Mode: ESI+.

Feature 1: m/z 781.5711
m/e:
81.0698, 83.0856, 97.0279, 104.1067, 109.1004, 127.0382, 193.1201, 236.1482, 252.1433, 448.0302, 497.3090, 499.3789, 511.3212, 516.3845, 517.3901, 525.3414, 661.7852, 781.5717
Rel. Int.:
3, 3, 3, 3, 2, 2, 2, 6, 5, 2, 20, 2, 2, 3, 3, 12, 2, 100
Low-mass fragments fit 104.1067 C5H14NO+, 83.0856 C6H11+, 81.0698 C6H9+. It comes off at 784 s.

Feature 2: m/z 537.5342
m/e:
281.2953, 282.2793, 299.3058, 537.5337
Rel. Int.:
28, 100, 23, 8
[M+H]+ of C34H68N2O2; probably N-[2-(hexadecanoylamino)ethyl]hexadecanamide, CCCCCCCCCCCCCCCC(=O)NCCNC(=O)CCCCCCCCCCCCCCC or a near isomer. It comes off at 788 s.
Structure candidates for C34H68N2O2 [M+H]+, most likely first: 73% N-[2-(hexadecanoylamino)ethyl]hexadecanamide, CCCCCCCCCCCCCCCC(=O)NCCNC(=O)CCCCCCCCCCCCCCC | 4% 2-hexyl-N-[2-(2-hexyldecanoylamino)ethyl]decanamide, CCCCCCCCC(CCCCCC)C(=O)NCCNC(=O)C(CCCCCC)CCCCCCCC | 23% none of these
Assigned peaks: 281.2953 C18H37N2+ | 282.2793 C18H36NO+ | 299.3058 C18H39N2O+ | 537.5337 precursor

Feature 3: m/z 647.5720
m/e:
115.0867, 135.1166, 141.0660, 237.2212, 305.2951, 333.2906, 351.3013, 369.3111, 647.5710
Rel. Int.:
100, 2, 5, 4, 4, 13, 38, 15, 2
Ion formula probably C40H75N2O4+. It comes off at 795 s.
Assigned peaks: 115.0867 C5H11N2O+ | 141.0660 C6H9N2O2+ | 333.2906 C21H37N2O+ | 351.3013 C21H39N2O2+ | 369.3111 C21H41N2O3+ | 647.5710 precursor

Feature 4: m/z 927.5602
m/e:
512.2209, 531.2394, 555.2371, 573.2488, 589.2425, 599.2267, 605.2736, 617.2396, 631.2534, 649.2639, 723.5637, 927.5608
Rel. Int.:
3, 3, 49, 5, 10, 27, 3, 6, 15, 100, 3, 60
Ion formula probably C55H76N4NaO7+. Another ion of the same compound would help confirm this. It comes off at 797 s.
Assigned peaks: 599.2267 C34H32N4NaO5+ | 617.2396 C34H34N4NaO6+ | 631.2534 C35H36N4NaO6+ | 927.5608 precursor

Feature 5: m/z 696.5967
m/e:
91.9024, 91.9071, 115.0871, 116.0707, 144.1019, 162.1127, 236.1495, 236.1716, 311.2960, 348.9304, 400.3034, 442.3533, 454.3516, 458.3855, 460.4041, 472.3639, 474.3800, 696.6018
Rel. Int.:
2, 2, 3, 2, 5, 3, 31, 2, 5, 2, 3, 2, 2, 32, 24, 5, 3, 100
Low-mass fragments fit 116.0707 C5H10NO2+, 115.0871 C5H11N2O+. It comes off at 798 s.

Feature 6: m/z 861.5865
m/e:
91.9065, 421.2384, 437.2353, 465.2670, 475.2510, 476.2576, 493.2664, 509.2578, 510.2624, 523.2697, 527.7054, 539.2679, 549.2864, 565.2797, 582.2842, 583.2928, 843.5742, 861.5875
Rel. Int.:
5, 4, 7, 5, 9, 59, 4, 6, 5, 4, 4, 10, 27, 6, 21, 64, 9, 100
Ion formula probably C54H77N4O5+. A better scan would help confirm this. It comes off at 802 s.
Structure candidates for C54H76N4O5 [M+H]+, most likely first: 24% CCc1c(C)c2[nH]c1=Cc1[nH]c3c(c1C)C(=O)C(C(=O)OC)C3=C1NC(=Cc3[nH]c(c(C)c3C)C=2)C(C)C1CCC(=O)OCC=C(C)CCCC(C)CCCC(C)CCCC(C)C | 8% C=CC1C2=NC(=C1C)C=C1N=C(C(CCC(=O)OCC=C(C)CCCC(C)CCCC(C)CCCC(C)C)C1C)C1C3N=C(C=C3C(=O)C1C(=O)OC)Cc1[nH]c(c(C)c1CC)C2 | 3% C=Cc1c2[nH]c(c1C)C=C1NC(=C3c4[nH]c(c(C)c4C(=O)C3C(O)OC)C=c3[nH]c(cc3CC)=C2)C(CCC(=O)OCC=C(C)CCCC(C)CCCC(C)CCCC(C)C)C1C | 65% none of these
Assigned peaks: 509.2578 C31H33N4O3+ | 510.2624 C33H36NO4+ | 523.2697 C32H35N4O3+ | 539.2679 C32H35N4O4+ | 549.2864 C34H37N4O3+ | 565.2797 C34H37N4O4+ | 582.2842 C34H38N4O5+• | 583.2928 C34H39N4O5+ | 843.5742 C54H75N4O4+ (H2O lost) | 861.5875 precursor

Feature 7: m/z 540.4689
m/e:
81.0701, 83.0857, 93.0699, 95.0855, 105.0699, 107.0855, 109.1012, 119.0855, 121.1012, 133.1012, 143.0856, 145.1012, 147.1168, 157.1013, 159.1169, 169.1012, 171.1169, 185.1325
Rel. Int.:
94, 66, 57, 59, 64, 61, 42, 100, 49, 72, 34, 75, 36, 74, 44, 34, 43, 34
Low-mass fragments fit 171.1169 C13H15+, 169.1012 C13H13+, 159.1169 C12H15+, 157.1013 C12H13+, 147.1168 C11H15+, 145.1012 C11H13+, 143.0856 C11H11+, 133.1012 C10H13+, 121.1012 C9H13+, 119.0855 C9H11+, 109.1012 C8H13+, 107.0855 C8H11+, 105.0699 C8H9+, 95.0855 C7H11+, 93.0699 C7H9+, 83.0857 C6H11+, 81.0701 C6H9+. It comes off at 815 s.

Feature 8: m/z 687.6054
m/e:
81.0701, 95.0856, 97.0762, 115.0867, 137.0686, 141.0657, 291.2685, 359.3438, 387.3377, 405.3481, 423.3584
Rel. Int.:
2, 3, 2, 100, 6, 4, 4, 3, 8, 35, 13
Ion formula probably C43H79N2O4+. It comes off at 818 s.
Assigned peaks: 115.0867 C5H11N2O+ | 141.0657 C6H9N2O2+ | 387.3377 C25H43N2O+ | 405.3481 C25H45N2O2+ | 423.3584 C25H47N2O3+

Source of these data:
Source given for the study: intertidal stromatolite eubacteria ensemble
Instrument: Q Exactive
Preparation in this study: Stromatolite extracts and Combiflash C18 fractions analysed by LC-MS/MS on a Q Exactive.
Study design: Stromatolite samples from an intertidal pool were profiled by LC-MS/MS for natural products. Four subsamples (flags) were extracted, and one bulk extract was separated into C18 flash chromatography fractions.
Material: stromatolite
Setting: intertidal pool
Flag: 3
Study: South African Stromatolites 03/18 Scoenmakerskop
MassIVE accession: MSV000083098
